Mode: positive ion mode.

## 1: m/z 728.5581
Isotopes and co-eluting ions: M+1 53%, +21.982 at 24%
• 67.0543: 26 "C5H7+"
• 69.0699: 29 "C5H9+"
• 81.0697: 39 "C6H9+"
• 95.0855: 40 "C7H11+"
• 97.1013: 23 "C7H13+"
• 109.1010: 21 "C8H13+"
• 337.2730: 100 "C21H37O3+"
• 339.2888: 51 "C21H39O3+"
• 365.3047: 47 "C23H41O3+"
• 392.2917: 22 "C20H43NO4P+"
Assignment: C41H79NO7P+; most likely C41H78NO7P as [M+H]+. No structure assigned. Likely class: Glycerophospholipids. RT 12.7 min.

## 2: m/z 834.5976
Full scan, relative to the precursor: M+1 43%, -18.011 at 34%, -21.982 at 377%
• 71.0855: 7 "C5H11+"
• 86.0962: 41 "C5H12N+"
• 91.9913: 7
• 95.0854: 9 "C7H11+"
• 146.9815: 100 "C2H5NaO4P+"
• 184.0730: 39
• 341.3040: 7 "C21H41O3+"
• 629.5485: 12
• 651.5297: 92
• 775.5225: 13 "C43H77NaO8P+ (C3H9N lost)"
Assignment: C46H86NNaO8P+; most likely C46H86NO8P as [M+Na]+. No structure assigned. Likely class: Glycerophospholipids. RT 12.7 min.

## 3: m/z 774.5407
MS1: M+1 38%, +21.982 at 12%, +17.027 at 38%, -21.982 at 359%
• 67.0542: 5 "C5H7+"
• 79.0540: 4
• 81.0698: 4 "C6H9+"
• 86.0963: 7 "C5H12N+"
• 91.0542: 4 "C7H7+"
• 120.9660: 9
• 164.0079: 6
• 184.0732: 100 "C5H15NO4P+"
• 385.2714: 6 "C18H42O6P+"
• 633.5159: 4
Assignment: The ion is C45H77NO7P+. Likely class: Glycerophospholipids. This scan alone may not settle the call. RT 12.2 min.

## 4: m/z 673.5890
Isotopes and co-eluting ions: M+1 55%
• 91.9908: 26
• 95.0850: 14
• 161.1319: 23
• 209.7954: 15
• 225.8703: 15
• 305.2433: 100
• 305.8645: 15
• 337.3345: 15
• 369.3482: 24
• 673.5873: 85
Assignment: Best ion formula, uncertain: C45H78NaO2+. RT 12.6 min.

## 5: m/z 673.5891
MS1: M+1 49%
• 81.0697: 8 "C6H9+"
• 95.0855: 14 "C7H11+"
• 109.1014: 14 "C8H13+"
• 135.1170: 10 "C10H15+"
• 147.1167: 21 "C11H15+"
• 161.1322: 12 "C12H17+"
• 175.1475: 14 "C13H19+"
• 305.2448: 100 "C18H34NaO2+"
• 369.3495: 18
• 673.5876: 66 "C45H78NaO2+ (precursor)"
Assignment: C45H78NaO2+; most likely C45H78O2 as [M+Na]+. No structure assigned. Likely class: Steroids and steroid derivatives. RT 13.0 min.

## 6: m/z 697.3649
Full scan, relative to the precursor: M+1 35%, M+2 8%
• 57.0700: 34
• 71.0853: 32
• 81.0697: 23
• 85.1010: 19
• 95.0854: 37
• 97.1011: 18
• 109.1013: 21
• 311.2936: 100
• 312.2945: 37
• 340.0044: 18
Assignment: By mass alone: 109.1013 C8H13+, 97.1011 C7H13+, 95.0854 C7H11+, 85.1010 C6H13+, 81.0697 C6H9+, 71.0853 C5H11+, 57.0700 C4H9+. RT 12.7 min.

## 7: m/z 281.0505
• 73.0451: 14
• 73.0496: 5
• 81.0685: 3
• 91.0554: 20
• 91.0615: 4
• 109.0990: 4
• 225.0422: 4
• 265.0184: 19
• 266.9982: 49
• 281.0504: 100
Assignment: Likely siloxane background ion. RT 12.7 min.

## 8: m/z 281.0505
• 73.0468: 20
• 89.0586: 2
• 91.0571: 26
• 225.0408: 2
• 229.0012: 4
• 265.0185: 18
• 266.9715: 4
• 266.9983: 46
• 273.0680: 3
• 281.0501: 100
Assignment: Likely siloxane background ion. RT 12.3 min.

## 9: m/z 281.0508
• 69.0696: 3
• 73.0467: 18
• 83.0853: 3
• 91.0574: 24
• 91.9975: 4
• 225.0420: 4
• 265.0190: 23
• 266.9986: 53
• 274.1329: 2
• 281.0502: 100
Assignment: Likely siloxane background ion. RT 12.6 min.

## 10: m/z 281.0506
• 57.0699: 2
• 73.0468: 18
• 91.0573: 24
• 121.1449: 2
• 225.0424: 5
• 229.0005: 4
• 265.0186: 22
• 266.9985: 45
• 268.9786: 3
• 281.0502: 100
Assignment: Likely siloxane background ion. RT 12.8 min.

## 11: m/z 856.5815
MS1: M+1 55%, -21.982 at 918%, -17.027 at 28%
• 71.0729: 5
• 81.0698: 5 "C6H9+"
• 86.0962: 46 "C5H12N+"
• 95.0854: 7 "C7H11+"
• 109.1011: 4 "C8H13+"
• 146.9816: 100 "C2H5NaO4P+"
• 651.5348: 11 "C43H71O4+"
• 673.5148: 85
• 797.4958: 6
• 801.3181: 4
Assignment: Likely the lipid PC 40:6 (C48H84NO8P, [M+Na]+). RT 12.0 min.

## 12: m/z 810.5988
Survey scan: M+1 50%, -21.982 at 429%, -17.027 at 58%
• 57.0699: 7 "C4H9+"
• 81.0697: 7 "C6H9+"
• 86.0962: 36 "C5H12N+"
• 95.0853: 10 "C7H11+"
• 146.9815: 100 "C2H5NaO4P+"
• 184.0731: 51
• 266.2744: 7
• 605.5510: 20 "C39H73O4+"
• 627.5262: 40
• 751.5211: 11 "C41H77NaO8P+ (C3H9N lost)"
Assignment: Likely the lipid PC 36:1 (C44H86NO8P, [M+Na]+). Another ion of the same compound would help confirm this. RT 13.0 min.

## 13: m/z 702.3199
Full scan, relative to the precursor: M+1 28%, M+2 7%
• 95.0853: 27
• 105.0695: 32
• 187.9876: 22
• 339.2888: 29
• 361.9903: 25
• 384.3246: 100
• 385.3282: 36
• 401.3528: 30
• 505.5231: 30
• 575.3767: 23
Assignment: Tentative formulas, best first: C39H48N3O7S+ (69% of fragment height). By mass alone: 105.0695 C8H9+, 95.0853 C7H11+. RT 12.8 min.

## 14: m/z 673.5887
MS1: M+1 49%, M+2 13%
• 81.0699: 16 "C6H9+"
• 95.0851: 9 "C7H11+"
• 135.1164: 12 "C10H15+"
• 147.1164: 15 "C11H15+"
• 161.1324: 20 "C12H17+"
• 305.2446: 100 "C18H34NaO2+"
• 356.0676: 10
• 369.3507: 29 "C27H45+"
• 486.1262: 10
• 673.5856: 74 "C45H78NaO2+ (precursor)"
Assignment: C45H78NaO2+; most likely C45H78O2 as [M+Na]+. No structure assigned. Likely class: Steroids and steroid derivatives. RT 12.8 min.

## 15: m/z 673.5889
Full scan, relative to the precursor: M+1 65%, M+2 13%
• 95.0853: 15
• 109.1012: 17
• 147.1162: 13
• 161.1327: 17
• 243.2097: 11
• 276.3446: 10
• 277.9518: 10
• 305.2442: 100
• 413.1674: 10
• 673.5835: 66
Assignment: Tentative formulas, best first: C45H78NaO2+ (65% of fragment height). By mass alone: 161.1327 C12H17+, 147.1162 C11H15+, 109.1012 C8H13+, 95.0853 C7H11+. RT 12.7 min.

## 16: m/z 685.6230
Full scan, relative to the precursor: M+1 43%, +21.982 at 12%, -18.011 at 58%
• 105.0697: 57 "C8H9+"
• 117.0698: 8 "C9H9+"
• 122.0962: 8 "C8H12N+"
• 131.0854: 11 "C10H11+"
• 145.1009: 6 "C11H13+"
• 355.3006: 13
• 384.3252: 58 "C26H42NO+"
• 386.3408: 100 "C26H44NO+"
• 401.3516: 16 "C26H45N2O+"
• 403.3661: 15 "C26H47N2O+"
Assignment: Best ion formula, uncertain: C44H81N2O3+. RT 13.1 min.
Ranked candidates for C44H80N2O3 [M+H]+: CCCCCCCCCCCCCCCCCC(=O)NCc1cccc(CNC(=O)CCCCCCCCCCC(O)CCCCCC)c1 0.15; CCCCCCCCCCCCCCCCCC(=O)NCc1ccc(CNC(=O)CCCCCCCCCCC(O)CCCCCC)cc1 (in silico) 0.04; other 0.81

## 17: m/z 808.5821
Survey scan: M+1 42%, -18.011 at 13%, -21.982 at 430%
• 57.0701: 4 "C4H9+"
• 81.0697: 6 "C6H9+"
• 83.0852: 6 "C6H11+"
• 86.0962: 36 "C5H12N+"
• 95.0853: 8 "C7H11+"
• 146.9815: 100 "C2H5NaO4P+"
• 184.0731: 49
• 603.5323: 18
• 625.5148: 62
• 749.5078: 12 "C41H75NaO8P+ (C3H9N lost)"
Assignment: C44H84NNaO8P+; most likely C44H84NO8P as [M+Na]+. No structure assigned. Likely class: Glycerophospholipids. RT 12.5 min.

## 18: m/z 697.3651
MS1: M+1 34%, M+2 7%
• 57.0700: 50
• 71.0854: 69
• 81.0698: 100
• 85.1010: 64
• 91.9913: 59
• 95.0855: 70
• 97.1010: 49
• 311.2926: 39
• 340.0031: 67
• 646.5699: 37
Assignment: By mass alone: 97.1010 C7H13+, 95.0855 C7H11+, 85.1010 C6H13+, 81.0698 C6H9+, 71.0854 C5H11+, 57.0700 C4H9+. RT 12.9 min.

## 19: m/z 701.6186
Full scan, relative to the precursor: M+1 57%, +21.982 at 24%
• 105.0697: 21 "C8H9+"
• 117.0697: 14 "C9H9+"
• 122.0967: 3
• 131.0853: 19 "C10H11+"
• 145.1008: 8 "C11H13+"
• 285.2218: 2
• 355.2987: 13 "C25H39O+"
• 384.3254: 100 "C26H42NO+"
• 401.3515: 45 "C26H45N2O+"
• 665.5961: 10 "C44H77N2O2+ (2 H2O lost)"
Assignment: Best ion formula, uncertain: C44H81N2O4+. Likely class: Fatty Acyls. RT 13.0 min.
Ranked candidates for C44H80N2O4 [M+H]+: CCCCCCC(O)CCCCCCCCCCC(=O)NCc1cccc(CNC(=O)CCCCCCCCCCC(O)CCCCCC)c1 0.47; other 0.53

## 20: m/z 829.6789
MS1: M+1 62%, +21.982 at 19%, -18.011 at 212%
• 86.0962: 8 "C5H12N+"
• 124.9998: 3
• 184.0732: 100 "C5H15NO4P+"
Assignment: Best ion formula, uncertain: C47H94N2O7P+. RT 13.0 min.

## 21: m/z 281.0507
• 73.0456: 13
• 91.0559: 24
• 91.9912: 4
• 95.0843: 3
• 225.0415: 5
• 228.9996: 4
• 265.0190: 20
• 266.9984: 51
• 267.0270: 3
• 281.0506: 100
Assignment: Likely siloxane background ion. RT 13.0 min.

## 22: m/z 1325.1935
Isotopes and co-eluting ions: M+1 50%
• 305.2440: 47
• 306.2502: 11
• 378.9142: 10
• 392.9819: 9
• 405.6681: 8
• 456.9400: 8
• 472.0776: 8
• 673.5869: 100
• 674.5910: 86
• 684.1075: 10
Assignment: No annotation. RT 12.9 min.

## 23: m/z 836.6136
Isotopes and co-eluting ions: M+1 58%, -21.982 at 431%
• 69.0698: 8 "C5H9+"
• 81.0697: 10 "C6H9+"
• 86.0963: 30 "C5H12N+"
• 95.0855: 12 "C7H11+"
• 109.1011: 7 "C8H13+"
• 146.9816: 100 "C2H5NaO4P+"
• 184.0737: 19
• 631.5667: 13 "C41H75O4+"
• 653.5450: 41
• 777.5324: 11
Assignment: C46H88NNaO8P+; most likely C46H88NO8P as [M+Na]+. No structure assigned. Likely class: Glycerophospholipids. RT 13.1 min.

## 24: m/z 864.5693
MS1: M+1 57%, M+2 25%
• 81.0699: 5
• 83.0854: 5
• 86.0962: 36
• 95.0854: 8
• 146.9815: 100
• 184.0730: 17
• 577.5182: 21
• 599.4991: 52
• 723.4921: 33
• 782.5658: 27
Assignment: By mass alone: 95.0854 C7H11+, 86.0962 C5H12N+, 81.0699 C6H9+. RT 12.0 min.

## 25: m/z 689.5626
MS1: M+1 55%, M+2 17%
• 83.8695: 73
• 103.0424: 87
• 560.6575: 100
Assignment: The ion is C45H78KO2+. Another ion of the same compound would help confirm this. Some main peaks are unassigned, so the spectrum may be mixed. RT 13.1 min.

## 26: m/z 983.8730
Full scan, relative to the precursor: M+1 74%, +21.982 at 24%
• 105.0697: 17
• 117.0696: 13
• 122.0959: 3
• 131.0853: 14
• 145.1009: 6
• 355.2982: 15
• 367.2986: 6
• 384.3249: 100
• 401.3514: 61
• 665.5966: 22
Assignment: By mass alone: 145.1009 C11H13+, 131.0853 C10H11+, 117.0696 C9H9+, 105.0697 C8H9+. RT 11.9 min.

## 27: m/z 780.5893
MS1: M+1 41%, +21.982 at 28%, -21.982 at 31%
• 57.0337: 43 "C3H5O+"
• 57.0700: 91 "C4H9+"
• 71.0854: 100 "C5H11+"
• 85.1011: 63 "C6H13+"
• 86.0961: 15 "C5H12N+"
• 95.0855: 18 "C7H11+"
• 104.1068: 21 "C5H14NO+"
• 146.9814: 17
• 184.0728: 13 "C5H15NO4P+"
• 639.5649: 24
Assignment: Best ion formula, uncertain: C45H83NO7P+. Likely class: Glycerophospholipids. RT 12.9 min.

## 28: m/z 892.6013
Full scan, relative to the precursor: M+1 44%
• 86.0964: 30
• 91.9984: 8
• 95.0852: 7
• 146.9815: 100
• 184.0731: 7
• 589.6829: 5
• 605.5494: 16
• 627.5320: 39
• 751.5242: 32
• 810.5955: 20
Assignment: By mass alone: 95.0852 C7H11+, 86.0964 C5H12N+. RT 12.9 min.

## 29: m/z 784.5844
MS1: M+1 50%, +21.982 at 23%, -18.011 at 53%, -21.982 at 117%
• 57.0701: 19 "C4H9+"
• 71.0853: 17 "C5H11+"
• 81.0696: 20 "C6H9+"
• 86.0960: 18 "C5H12N+"
• 93.0695: 16 "C7H9+"
• 95.0857: 20 "C7H11+"
• 109.1010: 12 "C8H13+"
• 146.9813: 44
• 184.0731: 100 "C5H15NO4P+"
• 643.5635: 60 "C42H75O4+ (C2H8NO4P lost)"
Assignment: Best ion formula, uncertain: C44H83NO8P+. Likely class: Glycerophospholipids. RT 12.9 min.

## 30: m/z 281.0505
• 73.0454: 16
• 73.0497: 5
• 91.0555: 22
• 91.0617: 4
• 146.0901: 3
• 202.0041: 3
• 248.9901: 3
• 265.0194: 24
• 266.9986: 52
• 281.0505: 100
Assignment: Likely siloxane background ion. RT 12.2 min.

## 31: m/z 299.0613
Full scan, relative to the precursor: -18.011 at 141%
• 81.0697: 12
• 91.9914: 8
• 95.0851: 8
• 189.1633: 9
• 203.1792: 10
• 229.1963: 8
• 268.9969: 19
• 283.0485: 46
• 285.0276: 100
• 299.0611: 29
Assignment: By mass alone: 95.0851 C7H11+, 81.0697 C6H9+. RT 13.0 min.

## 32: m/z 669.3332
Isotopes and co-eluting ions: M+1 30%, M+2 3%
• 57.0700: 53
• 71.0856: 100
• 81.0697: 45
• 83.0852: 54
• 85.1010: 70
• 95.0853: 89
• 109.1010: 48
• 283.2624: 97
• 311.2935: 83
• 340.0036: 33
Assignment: Tentative formulas, best first: C30H53O16+ (74% of fragment height). The first would be C30H52O16 as [M+H]+. If C30H53O16+: peaks explained: 311.2935 C20H39O2+, 283.2624 C18H35O2+, 109.1010 C8H13+, 95.0853 C7H11+, 85.1010 C6H13+, 83.0852 C6H11+, 81.0697 C6H9+, 71.0856 C5H11+, 57.0700 C4H9+. RT 12.0 min.

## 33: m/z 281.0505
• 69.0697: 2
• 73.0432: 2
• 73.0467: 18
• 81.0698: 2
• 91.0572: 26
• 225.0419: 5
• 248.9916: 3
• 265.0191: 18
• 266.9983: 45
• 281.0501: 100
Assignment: Likely siloxane background ion. RT 11.9 min.

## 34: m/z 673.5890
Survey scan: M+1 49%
• 69.0696: 10 "C5H9+"
• 149.1327: 10 "C11H17+"
• 161.1324: 22 "C12H17+"
• 174.1424: 10
• 183.1890: 10
• 220.0023: 10
• 305.2444: 100 "C18H34NaO2+"
• 369.3516: 24 "C27H45+"
• 620.8781: 10
• 673.5881: 81 "C45H78NaO2+ (precursor)"
Assignment: C45H78NaO2+; most likely C45H78O2 as [M+Na]+. No structure assigned. Likely class: Steroids and steroid derivatives. RT 13.1 min.

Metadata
Sample origin: Homo sapiens
Instrument: Thermo Q Exactive Orbitrap
Run details: genotype: wild type; method: reversed phase C18, positive mode; material: lung cancer cells; time: 24 hours; treatment: 13C3 serine tracer; strain: A549
Dataset: Compare lipid homeostasis in two distinct non-small cell lung cancer cell lines
